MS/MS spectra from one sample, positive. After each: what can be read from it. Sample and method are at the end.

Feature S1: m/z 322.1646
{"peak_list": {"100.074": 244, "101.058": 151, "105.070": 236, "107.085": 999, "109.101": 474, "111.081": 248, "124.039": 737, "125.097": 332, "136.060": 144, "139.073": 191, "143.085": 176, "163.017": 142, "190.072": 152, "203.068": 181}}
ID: Tentative composition C17H24NO5+. RT = 240 s.
Assigned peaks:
  m/z 105.070 C8H9+
  m/z 107.085 C8H11+
  m/z 109.101 C8H13+
  m/z 124.039 C6H6NO2+
  m/z 125.097 C8H13O+
  m/z 136.060 C4H10NO4+
  m/z 143.085 C11H11+

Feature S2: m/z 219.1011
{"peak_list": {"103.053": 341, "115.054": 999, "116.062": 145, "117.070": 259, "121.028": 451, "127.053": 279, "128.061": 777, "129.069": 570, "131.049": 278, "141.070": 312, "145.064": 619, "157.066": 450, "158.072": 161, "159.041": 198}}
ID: Likely formula C13H14O3 ([M+H]+, ion C13H15O3+). RT = 327 s.
Assigned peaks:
  m/z 103.053 C8H7+
  m/z 115.054 C9H7+
  m/z 116.062 C9H8+•
  m/z 117.070 C9H9+
  m/z 121.028 C7H5O2+ (loss of C6H10O)
  m/z 128.061 C10H8+•
  m/z 129.069 C10H9+ (loss of C3H6O3)
  m/z 131.049 C9H7O+ (loss of C4H8O2)
  m/z 141.070 C11H9+ (loss of C2H6O3)
  m/z 145.064 C10H9O+ (loss of C3H6O2)
  m/z 158.072 C11H10O+•

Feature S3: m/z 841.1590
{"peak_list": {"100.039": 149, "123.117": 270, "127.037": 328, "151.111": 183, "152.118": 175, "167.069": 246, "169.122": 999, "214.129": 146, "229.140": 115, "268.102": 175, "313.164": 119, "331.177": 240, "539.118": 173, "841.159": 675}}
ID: By mass alone: 123.117 C9H15+, 100.039 C4H6NO2+. RT = 278 s

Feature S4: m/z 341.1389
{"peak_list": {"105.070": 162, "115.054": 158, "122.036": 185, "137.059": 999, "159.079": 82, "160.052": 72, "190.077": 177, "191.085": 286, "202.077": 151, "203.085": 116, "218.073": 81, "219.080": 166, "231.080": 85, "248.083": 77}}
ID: Likely formula C20H20O5 ([M+H]+, ion C20H21O5+). RT = 285 s.
Assigned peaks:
  m/z 105.070 C8H9+
  m/z 115.054 C9H7+
  m/z 122.036 C7H6O2+•
  m/z 137.059 C8H9O2+
  m/z 190.077 C15H10+•
  m/z 191.085 C15H11+
  m/z 202.077 C16H10+•
  m/z 203.085 C16H11+
  m/z 219.080 C16H11O+
  m/z 231.080 C17H11O+

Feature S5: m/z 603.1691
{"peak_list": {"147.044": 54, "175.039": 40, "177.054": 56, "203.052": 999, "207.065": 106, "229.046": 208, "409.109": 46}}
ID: Tentatively COC(=O)C1=COC(OC2OC(CO)C(O)C(O)C2O)C2C(CO)=CC(OC(=O)C=Cc3ccc(O)c(CO)c3)C12 or a related isomer (C27H32O14, [M+Na]+). Class: Prenol lipids. RT = 322 s.
Assigned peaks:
  m/z 147.044 C9H7O2+
  m/z 177.054 C10H9O3+
  m/z 203.052 C6H12NaO6+
  m/z 207.065 C11H11O4+
  m/z 229.046 C11H10NaO4+
Candidates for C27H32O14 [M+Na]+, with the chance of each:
  COC(=O)C1=COC(OC2OC(CO)C(O)C(O)C2O)C2C(CO)=CC(OC(=O)C=Cc3ccc(O)c(OC)c3)C12 0.15
  COC(=O)C1=COC(OC2OC(CO)C(O)C(O)C2O)C2C(CO)=CC(OC(=O)C=Cc3ccc(O)c(CO)c3)C12 0.03
  none of these 0.82

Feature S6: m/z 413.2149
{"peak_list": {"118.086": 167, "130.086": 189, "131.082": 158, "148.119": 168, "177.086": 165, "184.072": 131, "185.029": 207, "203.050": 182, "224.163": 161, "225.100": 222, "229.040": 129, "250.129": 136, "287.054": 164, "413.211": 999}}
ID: By mass alone: 130.086 C6H12NO2+, 118.086 C5H12NO2+. RT = 238 s

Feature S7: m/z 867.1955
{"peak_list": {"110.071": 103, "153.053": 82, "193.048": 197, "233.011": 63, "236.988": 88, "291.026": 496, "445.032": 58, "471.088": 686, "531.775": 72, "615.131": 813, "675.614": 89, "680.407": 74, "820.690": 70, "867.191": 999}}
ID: Tentatively CC(=O)OCC1=CC(O)C2C(C(=O)OC3C(OC4OC=C5C(=O)OC6C=C(COC(C)=O)C4C56)OC(CO)C(O)C3O)=COC(OC3OC(CO)C(O)C(O)C3O)C12 or a related isomer (C36H44O22, [M+K]+). Another ion of the same compound would help confirm this. RT = 271 s.
Assigned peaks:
  m/z 153.053 C8H9O3+
  m/z 193.048 C10H9O4+
  m/z 236.988 C6H5O10+
  m/z 291.026 C12H12KO6+
  m/z 867.191 C36H44KO22+ precursor

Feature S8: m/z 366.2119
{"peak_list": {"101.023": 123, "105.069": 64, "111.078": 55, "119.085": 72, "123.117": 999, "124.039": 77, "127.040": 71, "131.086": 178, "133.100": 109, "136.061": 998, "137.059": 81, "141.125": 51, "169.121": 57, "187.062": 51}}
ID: By mass alone: 131.086 C10H11+, 123.117 C9H15+, 119.085 C9H11+, 105.069 C8H9+, 101.023 C4H5O3+. RT = 288 s

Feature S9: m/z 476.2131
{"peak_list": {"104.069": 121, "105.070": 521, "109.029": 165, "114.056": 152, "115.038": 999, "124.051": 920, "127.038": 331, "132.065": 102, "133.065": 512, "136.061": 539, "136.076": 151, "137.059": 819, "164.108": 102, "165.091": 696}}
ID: Tentative composition C21H34NO11+. RT = 305 s.
Assigned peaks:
  m/z 105.070 C8H9+
  m/z 109.029 C6H5O2+
  m/z 115.038 C5H7O3+
  m/z 124.051 C7H8O2+•
  m/z 127.038 C6H7O3+
  m/z 133.065 C9H9O+
  m/z 137.059 C8H9O2+
  m/z 165.091 C10H13O2+

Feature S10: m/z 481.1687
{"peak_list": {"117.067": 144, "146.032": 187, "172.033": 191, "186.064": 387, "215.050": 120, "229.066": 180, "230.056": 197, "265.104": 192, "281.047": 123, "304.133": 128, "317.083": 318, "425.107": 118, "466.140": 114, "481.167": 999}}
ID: Likely formula C21H30O11 ([M+Na]+, ion C21H30NaO11+). Another ion of the same compound would help confirm this. RT = 306 s.
Assigned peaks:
  m/z 186.064 C10H11NaO2+•
  m/z 229.066 C8H14NaO6+
  m/z 230.056 C13H10O4+•
  m/z 265.104 C12H18NaO5+
  m/z 281.047 C7H14NaO10+
  m/z 317.083 C11H18NaO9+
  m/z 466.140 C20H27NaO11+•
  m/z 481.167 C21H30NaO11+ precursor

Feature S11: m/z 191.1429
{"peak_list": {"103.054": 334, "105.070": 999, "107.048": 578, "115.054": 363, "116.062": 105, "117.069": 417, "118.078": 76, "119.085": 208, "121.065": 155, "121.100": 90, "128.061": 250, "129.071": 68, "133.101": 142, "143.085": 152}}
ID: Likely formula C13H18O ([M+H]+, ion C13H19O+). RT = 279 s.
Assigned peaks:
  m/z 103.054 C8H7+ (loss of C5H12O)
  m/z 105.070 C8H9+ (loss of C5H10O)
  m/z 107.048 C7H7O+ (loss of C6H12)
  m/z 116.062 C9H8+•
  m/z 117.069 C9H9+ (loss of C4H10O)
  m/z 119.085 C9H11+ (loss of C4H8O)
  m/z 121.065 C8H9O+ (loss of C5H10)
  m/z 143.085 C11H11+ (loss of C2H8O)

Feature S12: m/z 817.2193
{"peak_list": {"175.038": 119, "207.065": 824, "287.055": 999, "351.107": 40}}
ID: Tentatively COc1cc(C=CC(=O)OCC2OC(Oc3cc(O)c4c(=O)c(OC5OC(CO)C(O)C(O)C5O)c(-c5ccc(O)cc5)oc4c3)C(O)C(O)C2O)cc(OC)c1O or a related isomer (C38H40O20, [M+H]+). Class: Flavonoids. RT = 285 s.
Assigned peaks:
  m/z 175.038 C10H7O3+
  m/z 207.065 C11H11O4+
  m/z 287.055 C15H11O6+
  m/z 351.107 C17H19O8+
Candidates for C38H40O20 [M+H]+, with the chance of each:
  COc1cc(C=CC(=O)OCC2OC(Oc3cc(O)c4c(=O)c(OC5OC(CO)C(O)C(O)C5O)c(-c5ccc(O)cc5)oc4c3)C(O)C(O)C2O)cc(OC)c1O 0.24
  COc1cc(C=CC(=O)OCC2OC(Oc3ccc(-c4oc5cc(O)cc(O)c5c(=O)c4OC4OC(CO)C(O)C(O)C4O)cc3)C(O)C(O)C2O)cc(OC)c1O 0.13
  COc1cc(C=CC(=O)OC2C(COC3OC(CO)C(O)C(O)C3O)OC(Oc3cc4c(O)cc(=O)cc-4oc3-c3ccc(O)c(O)c3)C(O)C2O)cc(OC)c1O 0.10
  COc1cc(C=CC(=O)OCC2OC(Oc3c(-c4ccc(O)cc4)oc4cc(OC5OC(CO)C(O)C(O)C5O)cc(O)c4c3=O)C(O)C(O)C2O)cc(OC)c1O 0.09
  COc1cc(C=CC(=O)OC2C(Oc3c(-c4ccc(OC5OC(CO)C(O)C(O)C5O)cc4)oc4cc(O)cc(O)c4c3=O)OC(CO)C(O)C2O)cc(OC)c1O 0.05
  none of these 0.39

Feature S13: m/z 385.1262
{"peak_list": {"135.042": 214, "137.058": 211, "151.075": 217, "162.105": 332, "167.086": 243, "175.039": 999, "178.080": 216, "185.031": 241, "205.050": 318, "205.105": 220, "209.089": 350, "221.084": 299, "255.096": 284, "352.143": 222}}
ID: Not annotated. RT = 260 s

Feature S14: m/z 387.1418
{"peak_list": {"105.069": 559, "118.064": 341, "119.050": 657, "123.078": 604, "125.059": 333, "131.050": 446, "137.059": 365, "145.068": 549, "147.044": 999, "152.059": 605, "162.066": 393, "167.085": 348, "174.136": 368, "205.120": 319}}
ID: By mass alone: 105.069 C8H9+. RT = 287 s

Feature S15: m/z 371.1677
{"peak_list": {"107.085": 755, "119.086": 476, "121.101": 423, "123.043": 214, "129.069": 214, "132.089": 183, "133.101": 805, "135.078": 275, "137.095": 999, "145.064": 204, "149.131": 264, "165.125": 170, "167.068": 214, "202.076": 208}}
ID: By mass alone: 149.131 C11H17+, 129.069 C10H9+, 119.086 C9H11+, 107.085 C8H11+. RT = 288 s

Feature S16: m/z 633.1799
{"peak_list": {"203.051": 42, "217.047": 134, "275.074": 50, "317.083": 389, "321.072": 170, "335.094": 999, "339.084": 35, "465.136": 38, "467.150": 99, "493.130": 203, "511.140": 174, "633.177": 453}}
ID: Likely formula C28H34O15 ([M+Na]+, ion C28H34NaO15+). RT = 318 s.
Assigned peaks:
  m/z 203.051 C6H12NaO6+
  m/z 217.047 C10H10NaO4+
  m/z 317.083 C11H18NaO9+
  m/z 321.072 C17H14NaO5+
  m/z 633.177 C28H34NaO15+ precursor
Candidates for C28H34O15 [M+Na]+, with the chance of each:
  O=C(O)C1=COC(OC2OC(COC3OCC(O)C(O)C3O)C(O)C(O)C2O)C2=C(COC(=O)c3ccccc3)CCC12 0.25
  none of these 0.75

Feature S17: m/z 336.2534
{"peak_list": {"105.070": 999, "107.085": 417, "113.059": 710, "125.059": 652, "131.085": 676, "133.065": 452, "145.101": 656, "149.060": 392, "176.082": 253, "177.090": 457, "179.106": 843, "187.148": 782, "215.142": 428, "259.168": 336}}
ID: Tentative composition C20H34NO3+. RT = 312 s.
Assigned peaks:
  m/z 105.070 C8H9+
  m/z 107.085 C8H11+
  m/z 113.059 C6H9O2+
  m/z 125.059 C7H9O2+
  m/z 131.085 C10H11+
  m/z 133.065 C9H9O+
  m/z 145.101 C11H13+
  m/z 149.060 C9H9O2+
  m/z 176.082 C11H12O2+•
  m/z 177.090 C11H13O2+
  m/z 179.106 C11H15O2+
  m/z 187.148 C14H19+
  m/z 259.168 C17H23O2+ (loss of C3H11NO)

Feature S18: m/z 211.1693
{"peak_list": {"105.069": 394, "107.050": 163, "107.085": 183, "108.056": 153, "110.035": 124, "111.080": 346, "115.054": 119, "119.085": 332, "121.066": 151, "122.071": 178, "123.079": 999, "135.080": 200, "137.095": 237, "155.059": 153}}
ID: Likely formula C13H22O2 ([M+H]+, ion C13H23O2+). RT = 302 s.
Assigned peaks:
  m/z 105.069 C8H9+
  m/z 107.085 C8H11+
  m/z 108.056 C7H8O+•
  m/z 111.080 C7H11O+
  m/z 122.071 C8H10O+•
  m/z 123.079 C8H11O+ (loss of C5H12O)
  m/z 137.095 C9H13O+ (loss of C4H10O)
Candidates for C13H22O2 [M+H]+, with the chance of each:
  4-(3-hydroxybutyl)-3,5,5-trimethylcyclohex-2-en-1-one, CC1=CC(=O)CC(C)(C)C1CCC(C)O 0.15
  3-(3-hydroxybutyl)-2,4,4-trimethylcyclohex-2-en-1-one, CC1=C(CCC(C)O)C(C)(C)CCC1=O 0.04
  none of these 0.81

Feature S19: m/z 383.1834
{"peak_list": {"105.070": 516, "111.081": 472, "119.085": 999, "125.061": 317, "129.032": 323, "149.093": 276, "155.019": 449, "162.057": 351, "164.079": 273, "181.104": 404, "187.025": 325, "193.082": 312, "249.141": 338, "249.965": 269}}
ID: Tentative composition C21H28NaO5+. This scan alone may not settle the call. RT = 326 s

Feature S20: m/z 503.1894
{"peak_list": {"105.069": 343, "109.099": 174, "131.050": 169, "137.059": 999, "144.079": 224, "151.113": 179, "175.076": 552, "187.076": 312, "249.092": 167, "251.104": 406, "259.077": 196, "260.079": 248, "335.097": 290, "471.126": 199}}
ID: Composition C26H31O10+; not identified further. This scan alone may not settle the call. RT = 260 s

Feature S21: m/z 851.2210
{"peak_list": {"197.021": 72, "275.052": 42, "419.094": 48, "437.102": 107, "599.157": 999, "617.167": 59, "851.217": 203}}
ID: Tentatively CC(=O)OCC1=CC(O)C2C(C(=O)OC3C(OC4OC=C5C(=O)OC6C=C(COC(C)=O)C4C56)OC(CO)C(O)C3O)=COC(OC3OC(CO)C(O)C(O)C3O)C12 or a related isomer (C36H44O22, [M+Na]+). Class: Organooxygen compounds. RT = 264 s.
Assigned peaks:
  m/z 197.021 C10H6NaO3+
  m/z 275.052 C12H12NaO6+
  m/z 851.217 C36H44NaO22+ precursor
Candidates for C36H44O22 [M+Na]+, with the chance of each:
  CC(=O)OCC1=CC(O)C2C(C(=O)OC3C(OC4OC=C5C(=O)OC6C=C(COC(C)=O)C4C56)OC(CO)C(O)C3O)=COC(OC3OC(CO)C(O)C(O)C3O)C12 0.40
  CC(=O)OCC1=CC(O)C2C(C(=O)OCC3OC(OC4OC=C5C(=O)OC6C=C(COC(C)=O)C4C56)C(O)C(O)C3O)=COC(OC3OC(CO)C(O)C(O)C3O)C12 0.20
  CC(=O)OCC1=CC(O)C2C(C(=O)OC3C(O)C(CO)OC(OC4OC=C5C(=O)OC6C=C(COC(C)=O)C4C56)C3O)=COC(OC3OC(CO)C(O)C(O)C3O)C12 (in silico) 0.03
  none of these 0.37

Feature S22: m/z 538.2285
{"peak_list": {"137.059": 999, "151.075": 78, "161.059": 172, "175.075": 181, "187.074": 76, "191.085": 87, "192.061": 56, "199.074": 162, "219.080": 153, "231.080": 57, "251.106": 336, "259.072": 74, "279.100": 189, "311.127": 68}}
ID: [M+NH4]+ of C26H32O11; probably Dehydrodiconiferyl alcohol 4-O-beta-D-glucopyranoside, COc1cc(C2Oc3c(OC)cc(C=CCO)cc3C2CO)ccc1OC1OC(CO)C(O)C(O)C1O or a near isomer. Class: 2-arylbenzofuran flavonoids. RT = 287 s.
Assigned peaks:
  m/z 137.059 C8H9O2+
  m/z 151.075 C9H11O2+
  m/z 161.059 C10H9O2+
  m/z 175.075 C11H11O2+
  m/z 187.074 C12H11O2+
  m/z 191.085 C15H11+
  m/z 199.074 C13H11O2+
  m/z 219.080 C16H11O+
  m/z 231.080 C17H11O+
  m/z 251.106 C17H15O2+
  m/z 279.100 C18H15O3+
  m/z 311.127 C19H19O4+
Candidates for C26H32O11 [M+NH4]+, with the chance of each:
  Dehydrodiconiferyl alcohol 4-O-beta-D-glucopyranoside, COc1cc(C2Oc3c(OC)cc(C=CCO)cc3C2CO)ccc1OC1OC(CO)C(O)C(O)C1O 0.75
  COc1cc(C2Oc3c(OC)cc(C=CCOC4OC(CO)C(O)C(O)C4O)cc3C2CO)ccc1O 0.06
  none of these 0.19

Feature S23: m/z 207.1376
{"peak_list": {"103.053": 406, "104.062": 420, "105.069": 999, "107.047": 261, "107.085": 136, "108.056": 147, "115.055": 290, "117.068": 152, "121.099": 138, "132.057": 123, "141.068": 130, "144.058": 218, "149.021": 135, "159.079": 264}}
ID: Likely formula C13H18O2 ([M+H]+, ion C13H19O2+). RT = 248 s.
Assigned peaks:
  m/z 104.062 C8H8+•
  m/z 105.069 C8H9+
  m/z 107.085 C8H11+
  m/z 108.056 C7H8O+•
  m/z 132.057 C9H8O+•
  m/z 159.079 C11H11O+ (loss of C2H8O)
Candidates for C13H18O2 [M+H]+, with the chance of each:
  CC(C)CC(=O)OCCc1ccccc1 0.07
  Nocapyrone H, CC=C(C)c1ccc(CC(C)C)c(=O)o1 0.03
  none of these 0.90

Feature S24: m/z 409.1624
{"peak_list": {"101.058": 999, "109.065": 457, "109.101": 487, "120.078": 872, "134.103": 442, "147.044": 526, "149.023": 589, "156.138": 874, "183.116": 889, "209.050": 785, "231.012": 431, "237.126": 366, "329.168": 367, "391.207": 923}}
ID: By mass alone: 156.138 C9H18NO+, 109.101 C8H13+, 109.065 C7H9O+. RT = 304 s

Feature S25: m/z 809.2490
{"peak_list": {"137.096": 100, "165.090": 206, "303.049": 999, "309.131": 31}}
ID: Tentative composition C37H45O20+. RT = 333 s.
Assigned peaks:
  m/z 137.096 C9H13O+
  m/z 165.090 C10H13O2+
  m/z 303.049 C15H11O7+

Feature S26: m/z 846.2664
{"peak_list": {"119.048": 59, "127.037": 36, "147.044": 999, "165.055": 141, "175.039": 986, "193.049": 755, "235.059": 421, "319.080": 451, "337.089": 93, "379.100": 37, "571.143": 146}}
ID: Tentatively CC(=O)OCC1=CC(O)C2C(C(=O)OC3C(OC4OC=C5C(=O)OC6C=C(COC(C)=O)C4C56)OC(CO)C(O)C3O)=COC(OC3OC(CO)C(O)C(O)C3O)C12 or a related isomer (C36H44O22, [M+NH4]+). RT = 270 s.
Assigned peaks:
  m/z 119.048 C8H7O+
  m/z 147.044 C9H7O2+
  m/z 165.055 C9H9O3+
  m/z 175.039 C10H7O3+
  m/z 193.049 C10H9O4+
  m/z 235.059 C12H11O5+
  m/z 319.080 C16H15O7+
  m/z 337.089 C16H17O8+
Candidates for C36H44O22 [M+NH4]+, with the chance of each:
  CC(=O)OCC1=CC(O)C2C(C(=O)OC3C(OC4OC=C5C(=O)OC6C=C(COC(C)=O)C4C56)OC(CO)C(O)C3O)=COC(OC3OC(CO)C(O)C(O)C3O)C12 0.38
  CC(=O)OCC1=CC(O)C2C(C(=O)OCC3OC(OC4OC=C5C(=O)OC6C=C(COC(C)=O)C4C56)C(O)C(O)C3O)=COC(OC3OC(CO)C(O)C(O)C3O)C12 0.23
  none of these 0.39

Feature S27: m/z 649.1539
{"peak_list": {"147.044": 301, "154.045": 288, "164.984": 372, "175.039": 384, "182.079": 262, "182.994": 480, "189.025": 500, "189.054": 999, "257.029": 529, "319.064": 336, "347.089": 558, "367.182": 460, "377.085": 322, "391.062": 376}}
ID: Likely formula C28H34O15 ([M+K]+, ion C28H34KO15+). Another ion of the same compound would help confirm this. RT = 320 s.
Assigned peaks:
  m/z 147.044 C9H7O2+
  m/z 175.039 C10H7O3+
  m/z 189.054 C11H9O3+
  m/z 257.029 C10H9O8+
  m/z 319.064 C12H15O10+
  m/z 391.062 C13H20KO11+

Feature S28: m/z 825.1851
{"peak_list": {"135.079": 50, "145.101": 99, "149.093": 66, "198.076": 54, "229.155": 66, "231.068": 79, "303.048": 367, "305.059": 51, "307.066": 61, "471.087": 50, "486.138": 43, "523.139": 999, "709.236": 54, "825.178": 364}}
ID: Tentative composition C37H38NaO20+. Class: Flavonoids. RT = 278 s.
Assigned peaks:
  m/z 145.101 C11H13+
  m/z 149.093 C8H14NaO+
  m/z 229.155 C14H22NaO+
  m/z 307.066 C11H15O10+
  m/z 471.087 C21H20NaO11+
  m/z 825.178 C37H38NaO20+ precursor

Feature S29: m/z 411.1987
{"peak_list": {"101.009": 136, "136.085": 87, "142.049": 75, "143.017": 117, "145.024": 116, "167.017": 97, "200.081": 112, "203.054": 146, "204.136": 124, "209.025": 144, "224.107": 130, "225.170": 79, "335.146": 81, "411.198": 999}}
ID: By mass alone: 142.049 C6H8NO3+. RT = 243 s

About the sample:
Organism: Oldenlandia diffusa
Acquired on: 6545 Q-TOF LC/MS
Preparation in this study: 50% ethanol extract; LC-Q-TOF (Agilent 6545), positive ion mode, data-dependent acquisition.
Study design: Herbal medicine extract of Oldenlandia diffusa (BHSSC) was prepared with 50% ethanol and profiled by LC-Q-TOF in positive ion mode. Five replicate data-dependent acquisition runs are provided with no comparison groups.
Extract: 50% ethanol
Material: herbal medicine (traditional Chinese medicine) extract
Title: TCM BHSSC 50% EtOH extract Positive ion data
Keywords: TCM, 50% EtOH extract
